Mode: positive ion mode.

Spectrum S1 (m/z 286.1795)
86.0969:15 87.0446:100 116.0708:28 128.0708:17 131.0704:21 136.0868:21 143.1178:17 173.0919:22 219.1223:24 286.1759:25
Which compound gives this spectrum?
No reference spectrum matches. Candidate ion formulas, none certain: C18H24NO2+, score 0.18. By mass alone: 136.0868 C7H10N3+, 116.0708 C5H10NO2+, 87.0446 C4H7O2+, 86.0969 C5H12N+. Commonly read as 86.0969 (leucine or isoleucine immonium), though other structures fit. Observed at 1.1 min.

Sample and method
Organism or sample type: Homo sapiens
MS platform: Q Exactive
Preparation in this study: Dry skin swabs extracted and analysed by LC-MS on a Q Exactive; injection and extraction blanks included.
This injection: clinical group: post rupture; time: 10 days since placement; material: skin swab, left hip (dry swab)
Data set: Swabs from Forensics Body Decomposition Project
MassIVE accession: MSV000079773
